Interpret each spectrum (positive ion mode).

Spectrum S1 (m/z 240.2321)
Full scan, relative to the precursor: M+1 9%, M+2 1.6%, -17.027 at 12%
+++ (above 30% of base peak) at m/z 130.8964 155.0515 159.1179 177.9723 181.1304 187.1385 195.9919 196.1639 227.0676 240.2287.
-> Tentative composition C15H30NO+. May be an in-source fragment. Some main peaks are unassigned, so the spectrum may be mixed. It comes off at 1849 s. Collision energy 15.

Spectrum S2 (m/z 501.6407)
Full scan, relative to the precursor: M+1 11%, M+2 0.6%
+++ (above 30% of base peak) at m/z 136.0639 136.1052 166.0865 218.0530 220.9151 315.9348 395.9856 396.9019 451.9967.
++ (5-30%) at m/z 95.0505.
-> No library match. No confident formula. Low-mass fragments fit 95.0505 C6H7O+. It comes off at 1850 s. Collision energy 15.

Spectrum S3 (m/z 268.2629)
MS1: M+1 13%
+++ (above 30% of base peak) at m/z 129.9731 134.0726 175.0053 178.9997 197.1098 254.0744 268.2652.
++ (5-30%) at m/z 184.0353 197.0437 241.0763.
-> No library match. No confident formula. It comes off at 1850 s. Collision energy 15.

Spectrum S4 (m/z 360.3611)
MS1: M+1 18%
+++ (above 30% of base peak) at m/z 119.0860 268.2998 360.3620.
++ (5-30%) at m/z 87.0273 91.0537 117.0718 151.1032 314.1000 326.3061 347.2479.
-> [M]+ of C25H46N; a weak lead is Cetalkonium, CCCCCCCCCCCCCCCC[N+](C)(C)Cc1ccccc1 or something close to it. It comes off at 1850 s. Collision energy 15.

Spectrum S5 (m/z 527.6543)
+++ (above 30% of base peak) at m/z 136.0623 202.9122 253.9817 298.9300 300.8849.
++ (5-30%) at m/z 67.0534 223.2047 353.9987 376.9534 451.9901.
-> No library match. No confident formula. The spectrum may be mixed. It comes off at 1851 s. Collision energy 15.

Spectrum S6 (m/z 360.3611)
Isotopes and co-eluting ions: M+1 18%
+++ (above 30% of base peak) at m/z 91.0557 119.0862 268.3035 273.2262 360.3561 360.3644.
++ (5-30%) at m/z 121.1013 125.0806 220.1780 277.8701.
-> Tentative composition C25H46N+. This scan alone may not settle the call. Some main peaks are unassigned, so the spectrum may be mixed. It comes off at 1851 s. Collision energy 15.

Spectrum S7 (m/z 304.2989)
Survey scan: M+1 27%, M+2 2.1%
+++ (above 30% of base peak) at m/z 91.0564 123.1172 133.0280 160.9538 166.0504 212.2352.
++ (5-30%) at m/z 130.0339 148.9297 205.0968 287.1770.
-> Tentative composition C21H38N+. Some main peaks are unassigned, so the spectrum may be mixed. It comes off at 1852 s. Collision energy 15.

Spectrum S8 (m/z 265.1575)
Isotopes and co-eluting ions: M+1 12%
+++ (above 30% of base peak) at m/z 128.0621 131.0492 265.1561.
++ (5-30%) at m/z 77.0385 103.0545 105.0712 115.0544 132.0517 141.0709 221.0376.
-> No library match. Candidate ion formulas, none certain: C19H21O+, score 0.85. Under C19H21O+: assigned ions: 141.0709 C11H9+, 131.0492 C9H7O+, 115.0544 C9H7+, 105.0712 C8H9+, 103.0545 C8H7+, 77.0385 C6H5+. It comes off at 1853 s. Collision energy 15.

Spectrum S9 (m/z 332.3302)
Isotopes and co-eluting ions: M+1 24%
+++ (above 30% of base peak) at m/z 240.2698 [C16H34N+] 332.3301 [C23H42N+ precursor].
++ (5-30%) at m/z 91.0549 [C7H7+] 228.1722 233.1010 241.2716 263.1022 272.9986 291.1417 314.3329.
-> [M]+ of C23H42N; a weak lead is Benzyl-dimethyl-tetradecylammonium, CCCCCCCCCCCCCC[N+](C)(C)Cc1ccccc1 or something close to it. Likely class: Benzene and substituted derivatives. It comes off at 1854 s. Collision energy 15.
Structure candidates for C23H42N [M]+, most likely first: Benzyl-dimethyl-tetradecylammonium, CCCCCCCCCCCCCC[N+](C)(C)Cc1ccccc1 62%; benzyl-dodecyl-diethylazanium, CCCCCCCCCCCC[N+](CC)(CC)Cc1ccccc1 6%; benzyl-ethyl-methyl-tridecylazanium, CCCCCCCCCCCCC[N+](C)(CC)Cc1ccccc1 3%; other 29%

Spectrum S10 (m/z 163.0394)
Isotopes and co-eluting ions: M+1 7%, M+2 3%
+++ (above 30% of base peak) at m/z 77.0375 [C6H5+] 92.0260 105.0333 [C7H5O+] 133.0330 135.0445 [C8H7O2+] 163.0387 [C9H7O3+ precursor].
++ (5-30%) at m/z 131.0652 133.0255 146.0616 151.0393.
-> Tentative composition C9H7O3+. It comes off at 1854 s. Collision energy 15.
Structure candidates for C9H6O3 [M+H]+, most likely first: c1cc2cocc2c2c1OCO2 8%; 1a,7b-dihydrooxireno[2,3-c]isochromen-3-one, O=C1OC2OC2c2ccccc21 5%; furo[3,2-g][1,3]benzodioxole, c1cc2ccc3c(c2o1)OCO3 4%; other 83%

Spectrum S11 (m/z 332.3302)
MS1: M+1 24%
+++ (above 30% of base peak) at m/z 91.0548 [C7H7+] 240.2685 [C16H34N+] 332.3318 [C23H42N+ precursor].
++ (5-30%) at m/z 239.8443 241.2701 243.0996.
+ (below 5%) at m/z 242.2756 277.1925 288.0387 307.3597.
-> [M]+ of C23H42N; a weak lead is Benzyl-dimethyl-tetradecylammonium, CCCCCCCCCCCCCC[N+](C)(C)Cc1ccccc1 or something close to it. Likely class: Benzene and substituted derivatives. This scan alone may not settle the call. It comes off at 1854 s. Collision energy 15.
Structure candidates for C23H42N [M]+, most likely first: Benzyl-dimethyl-tetradecylammonium, CCCCCCCCCCCCCC[N+](C)(C)Cc1ccccc1 58%; benzyl-dodecyl-diethylazanium, CCCCCCCCCCCC[N+](CC)(CC)Cc1ccccc1 5%; benzyl-ethyl-methyl-tridecylazanium, CCCCCCCCCCCCC[N+](C)(CC)Cc1ccccc1 3%; other 34%

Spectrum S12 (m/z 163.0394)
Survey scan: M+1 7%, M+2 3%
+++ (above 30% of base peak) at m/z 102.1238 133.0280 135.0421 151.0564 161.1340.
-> Tentative composition C9H7O3+. This scan alone may not settle the call. Some main peaks are unassigned, so the spectrum may be mixed. It comes off at 1855 s. Collision energy 15.

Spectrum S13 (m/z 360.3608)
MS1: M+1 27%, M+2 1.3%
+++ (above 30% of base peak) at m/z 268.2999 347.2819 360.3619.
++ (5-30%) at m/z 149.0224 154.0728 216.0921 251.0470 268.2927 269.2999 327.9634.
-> Tentative composition C25H46N+. This scan alone may not settle the call. Some main peaks are unassigned, so the spectrum may be mixed. It comes off at 1861 s. Collision energy 15.

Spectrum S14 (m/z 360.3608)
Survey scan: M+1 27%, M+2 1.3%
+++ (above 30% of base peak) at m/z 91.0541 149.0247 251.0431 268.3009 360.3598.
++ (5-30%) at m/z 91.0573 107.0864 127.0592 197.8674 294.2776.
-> Tentative composition C25H46N+. This scan alone may not settle the call. It comes off at 1862 s. Collision energy 15.

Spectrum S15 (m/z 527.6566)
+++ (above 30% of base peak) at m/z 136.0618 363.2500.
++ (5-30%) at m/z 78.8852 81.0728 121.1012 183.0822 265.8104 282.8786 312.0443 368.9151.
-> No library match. No confident formula. Low-mass fragments fit 121.1012 C9H13+. The spectrum may be mixed. It comes off at 1862 s. Collision energy 15.

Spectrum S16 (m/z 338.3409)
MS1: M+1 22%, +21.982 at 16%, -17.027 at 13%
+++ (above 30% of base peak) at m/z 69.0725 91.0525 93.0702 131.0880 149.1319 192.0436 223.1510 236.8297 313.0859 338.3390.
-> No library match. No confident formula. Low-mass fragments fit 93.0702 C7H9+. It comes off at 1863 s. Collision energy 15.

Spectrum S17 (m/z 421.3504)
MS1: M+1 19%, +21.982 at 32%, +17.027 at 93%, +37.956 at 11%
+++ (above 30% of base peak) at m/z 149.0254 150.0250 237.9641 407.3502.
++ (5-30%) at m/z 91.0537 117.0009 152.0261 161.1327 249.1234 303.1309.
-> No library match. No confident formula. It comes off at 1864 s. Collision energy 15.

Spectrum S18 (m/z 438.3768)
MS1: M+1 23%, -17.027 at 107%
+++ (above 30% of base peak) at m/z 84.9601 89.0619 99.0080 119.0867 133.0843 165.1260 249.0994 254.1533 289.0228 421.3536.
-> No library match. No confident formula. Low-mass fragments fit 99.0080 C4H3O3+. It comes off at 1864 s. Collision energy 15.

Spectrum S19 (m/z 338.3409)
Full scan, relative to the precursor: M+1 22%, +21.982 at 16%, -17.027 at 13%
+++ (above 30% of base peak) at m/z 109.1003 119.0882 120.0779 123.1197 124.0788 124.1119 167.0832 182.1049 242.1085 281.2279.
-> Tentative composition C22H44NO+. The call may need more than this one scan. Some main peaks are unassigned, so the spectrum may be mixed. It comes off at 1864 s. Collision energy 15.

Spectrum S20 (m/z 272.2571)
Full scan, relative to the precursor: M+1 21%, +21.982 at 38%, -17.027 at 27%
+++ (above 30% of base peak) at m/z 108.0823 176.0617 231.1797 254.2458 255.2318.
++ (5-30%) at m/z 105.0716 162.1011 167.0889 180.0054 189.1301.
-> Composition C16H34NO2+; not identified further. Some main peaks are unassigned, so the spectrum may be mixed. It comes off at 1864 s. Collision energy 15.

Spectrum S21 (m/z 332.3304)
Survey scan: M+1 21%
+++ (above 30% of base peak) at m/z 240.2665 [C16H34N+] 332.3311 [C23H42N+ precursor].
++ (5-30%) at m/z 91.0545 [C7H7+] 119.0850 [C9H11+] 149.0622 180.0751 241.2722 270.2772 299.1903 315.2350.
-> [M]+ of C23H42N; a weak lead is Benzyl-dimethyl-tetradecylammonium, CCCCCCCCCCCCCC[N+](C)(C)Cc1ccccc1 or something close to it. Likely class: Benzene and substituted derivatives. It comes off at 1865 s. Collision energy 15.
Structure candidates, most likely first: Benzyl-dimethyl-tetradecylammonium, CCCCCCCCCCCCCC[N+](C)(C)Cc1ccccc1 as [M]+ 62%; N-benzylhexadecan-1-amine, CCCCCCCCCCCCCCCCNCc1ccccc1 as [M+H]+ 4%; other 34%

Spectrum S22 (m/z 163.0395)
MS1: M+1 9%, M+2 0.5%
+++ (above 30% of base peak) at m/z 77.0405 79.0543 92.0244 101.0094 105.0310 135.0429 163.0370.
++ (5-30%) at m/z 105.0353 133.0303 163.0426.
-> Likely formula C9H6O3 ([M+H]+, ion C9H7O3+). It comes off at 1866 s. Collision energy 15.

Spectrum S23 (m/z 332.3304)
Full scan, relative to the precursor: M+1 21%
+++ (above 30% of base peak) at m/z 91.0546 [C7H7+] 240.2687 [C16H34N+].
++ (5-30%) at m/z 214.1683 215.1397 241.2667 248.1952 251.9681 297.0745 303.2151 332.3353.
-> [M]+ of C23H42N; a weak lead is Benzyl-dimethyl-tetradecylammonium, CCCCCCCCCCCCCC[N+](C)(C)Cc1ccccc1 or something close to it. Likely class: Benzene and substituted derivatives. It comes off at 1866 s. Collision energy 15.
Structure candidates, most likely first: Benzyl-dimethyl-tetradecylammonium, CCCCCCCCCCCCCC[N+](C)(C)Cc1ccccc1 as [M]+ 62%; N-benzylhexadecan-1-amine, CCCCCCCCCCCCCCCCNCc1ccccc1 as [M+H]+ 8%; Piptamine(antibiotic), CCCCCCCCCCCCCCCN(C)Cc1ccccc1 as [M+H]+ 4%; other 26%

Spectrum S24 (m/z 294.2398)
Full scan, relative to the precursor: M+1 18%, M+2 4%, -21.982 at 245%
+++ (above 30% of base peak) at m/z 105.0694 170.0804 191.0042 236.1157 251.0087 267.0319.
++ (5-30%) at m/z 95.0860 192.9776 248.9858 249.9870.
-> Composition C16H33NNaO2+; not identified further. Another ion of the same compound would help confirm this. Some main peaks are unassigned, so the spectrum may be mixed. It comes off at 1866 s. Collision energy 15.

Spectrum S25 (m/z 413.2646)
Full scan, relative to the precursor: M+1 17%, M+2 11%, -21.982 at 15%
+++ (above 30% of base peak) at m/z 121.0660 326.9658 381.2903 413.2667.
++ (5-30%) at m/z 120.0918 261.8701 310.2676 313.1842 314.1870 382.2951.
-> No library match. No confident formula. It comes off at 1866 s. Collision energy 15.

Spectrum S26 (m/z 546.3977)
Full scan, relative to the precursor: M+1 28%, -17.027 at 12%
+++ (above 30% of base peak) at m/z 147.0802 [C10H11O+] 247.2059 [C17H27O+] 291.2335 [C19H31O2+] 529.3743 [C29H53O8+].
++ (5-30%) at m/z 89.0600 121.0633 [C8H9O+] 133.0854 163.1085 291.2262 403.2341 [C20H35O8+].
-> Tentative composition C29H56NO8+. It comes off at 1867 s. Collision energy 15.
Structure candidates for C29H52O8 [M+NH4]+, most likely first: CCCCCCCCCc1ccc(OCCOCCOCCOCCOCCOCCOCCO)cc1 38%; CCCCCCCCCc1ccccc1OCCOCCOCCOCCOCCOCCOCCO 4%; other 58%

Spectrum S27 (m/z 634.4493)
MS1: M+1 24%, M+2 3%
+++ (above 30% of base peak) at m/z 93.0716 133.0859 [C6H13O3+] 177.1124 [C8H17O4+] 201.1255 [C14H17O+] 247.2076 [C17H27O+] 291.2253 291.2325 [C19H31O2+] 584.7114 617.4243 [C33H61O10+] 634.4451 [C33H64NO10+ precursor].
-> Tentative composition C33H64NO10+. It comes off at 1867 s. Collision energy 15.

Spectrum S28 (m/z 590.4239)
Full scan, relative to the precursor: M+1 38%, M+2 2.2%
+++ (above 30% of base peak) at m/z 89.0599 93.0698 [C7H9+] 121.0658 [C8H9O+] 247.2053 [C17H27O+] 291.2312 [C19H31O2+] 447.2567 [C22H39O9+] 573.3942 [C31H57O9+] 590.4164.
++ (5-30%) at m/z 133.0881 590.4261 [C31H60NO9+ precursor].
-> Tentative composition C31H60NO9+. It comes off at 1868 s. Collision energy 15.

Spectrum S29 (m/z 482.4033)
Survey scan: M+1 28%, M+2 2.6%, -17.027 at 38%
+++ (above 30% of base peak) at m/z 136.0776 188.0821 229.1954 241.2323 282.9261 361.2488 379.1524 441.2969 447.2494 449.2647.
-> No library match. No confident formula. It comes off at 1870 s. Collision energy 15.

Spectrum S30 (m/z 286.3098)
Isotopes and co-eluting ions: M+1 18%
+++ (above 30% of base peak) at m/z 286.3098 [C18H40NO+ precursor].
++ (5-30%) at m/z 196.1257 268.2989 [C18H38N+].
+ (below 5%) at m/z 74.0583 [C3H8NO+] 133.1036 198.0635 205.0873 224.0614 231.9333 273.1919.
-> A weak lead: SPB 18:0;O, C18H39NO, [M+H]+. It comes off at 1871 s. Collision energy 15.

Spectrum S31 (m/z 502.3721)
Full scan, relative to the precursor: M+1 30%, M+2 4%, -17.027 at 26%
+++ (above 30% of base peak) at m/z 89.0597 121.0651 [C8H9O+] 136.0616 247.2060 [C17H27O+] 300.8864 359.2047 [C18H31O7+] 451.9930 485.3461 [C27H49O7+].
++ (5-30%) at m/z 165.0910 [C10H13O2+] 291.2272.
-> Tentative composition C27H52NO7+. It comes off at 1871 s. Collision energy 15.

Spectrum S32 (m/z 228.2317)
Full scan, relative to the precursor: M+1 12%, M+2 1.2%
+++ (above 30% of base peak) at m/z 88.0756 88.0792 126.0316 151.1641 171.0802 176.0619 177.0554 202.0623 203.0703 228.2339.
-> Tentative composition C14H30NO+. The call may need more than this one scan. Some main peaks are unassigned, so the spectrum may be mixed. It comes off at 1871 s. Collision energy 15.

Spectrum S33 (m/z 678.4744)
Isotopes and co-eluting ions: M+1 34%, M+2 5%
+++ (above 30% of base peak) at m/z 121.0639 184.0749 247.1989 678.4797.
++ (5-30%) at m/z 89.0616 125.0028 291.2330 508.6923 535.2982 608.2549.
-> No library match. No confident formula. It comes off at 1872 s. Collision energy 15.

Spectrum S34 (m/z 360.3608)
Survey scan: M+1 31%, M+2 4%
+++ (above 30% of base peak) at m/z 91.0548 [C7H7+] 268.2986 [C18H38N+] 360.3604 [C25H46N+ precursor].
++ (5-30%) at m/z 269.3002.
+ (below 5%) at m/z 197.1255 319.9306.
-> [M]+ of C25H46N; a weak lead is Cetalkonium, CCCCCCCCCCCCCCCC[N+](C)(C)Cc1ccccc1 or something close to it. Likely class: Benzene and substituted derivatives. This scan alone may not settle the call. It comes off at 1872 s. Collision energy 15.
Structure candidates, most likely first: Cetalkonium, CCCCCCCCCCCCCCCC[N+](C)(C)Cc1ccccc1 as [M]+ 58%; N-benzyloctadecan-1-amine, CCCCCCCCCCCCCCCCCCNCc1ccccc1 as [M+H]+ 4%; other 38%

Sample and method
Instrument: Waters SYNAPT G2-S
